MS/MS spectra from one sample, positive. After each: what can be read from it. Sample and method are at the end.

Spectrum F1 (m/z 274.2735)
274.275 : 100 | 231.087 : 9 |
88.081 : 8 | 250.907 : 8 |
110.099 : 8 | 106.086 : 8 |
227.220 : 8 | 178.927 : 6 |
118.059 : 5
Best ion formula, uncertain: C16H36NO2+. It comes off at 533 s.

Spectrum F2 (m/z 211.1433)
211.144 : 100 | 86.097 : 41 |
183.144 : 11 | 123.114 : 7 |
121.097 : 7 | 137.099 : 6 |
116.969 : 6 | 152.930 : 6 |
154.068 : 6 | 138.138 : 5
Ion C11H19N2O2+, likely [M+H]+ of C11H18N2O2; structure open. It comes off at 571 s.

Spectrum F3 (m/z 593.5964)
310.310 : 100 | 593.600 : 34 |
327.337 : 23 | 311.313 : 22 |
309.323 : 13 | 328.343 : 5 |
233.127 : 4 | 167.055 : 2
[M+H]+ of C38H76N2O2; probably CCCCCCCCCCCCCCCCCC(=O)NCCNC(=O)CCCCCCCCCCCCCCCCC or a near isomer. Likely class: Fatty Acyls. It comes off at 541 s.
Peaks: 309.323: C20H41N2+; 310.310: C20H40NO+; 327.337: C20H43N2O+; 593.600: precursor
Ranked candidates for C38H76N2O2 [M+H]+: 0.74 CCCCCCCCCCCCCCCCCC(=O)NCCNC(=O)CCCCCCCCCCCCCCCCC; 0.26 something else

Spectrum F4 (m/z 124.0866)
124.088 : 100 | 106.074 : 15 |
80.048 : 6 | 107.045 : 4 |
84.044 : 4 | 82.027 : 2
Composition C6H10N3+; not identified further. This scan alone may not settle the call. It comes off at 550 s.

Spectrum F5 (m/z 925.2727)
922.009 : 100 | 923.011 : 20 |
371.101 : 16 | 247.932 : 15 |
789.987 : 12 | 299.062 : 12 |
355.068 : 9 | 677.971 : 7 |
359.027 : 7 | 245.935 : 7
Likely siloxane background ion. This scan alone may not settle the call. It comes off at 556 s.

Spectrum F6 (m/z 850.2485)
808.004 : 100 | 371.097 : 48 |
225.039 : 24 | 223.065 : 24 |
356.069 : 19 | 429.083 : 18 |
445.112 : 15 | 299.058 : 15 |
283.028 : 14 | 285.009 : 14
Likely siloxane background ion. This scan alone may not settle the call. It comes off at 533 s.

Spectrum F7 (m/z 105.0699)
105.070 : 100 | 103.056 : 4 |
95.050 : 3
Composition C8H9+; not identified further. This scan alone may not settle the call. It comes off at 541 s.

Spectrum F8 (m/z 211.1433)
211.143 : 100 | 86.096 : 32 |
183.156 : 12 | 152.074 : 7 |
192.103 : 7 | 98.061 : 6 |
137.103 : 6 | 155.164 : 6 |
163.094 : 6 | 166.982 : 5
Composition C11H19N2O2+; not identified further. This scan alone may not settle the call. It comes off at 534 s.

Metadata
Acquired on: maXis
Study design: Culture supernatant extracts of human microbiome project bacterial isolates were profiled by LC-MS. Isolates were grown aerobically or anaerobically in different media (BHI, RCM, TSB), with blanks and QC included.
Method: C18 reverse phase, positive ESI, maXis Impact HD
Run type: blank
Project: HMP cultures full set
Accession: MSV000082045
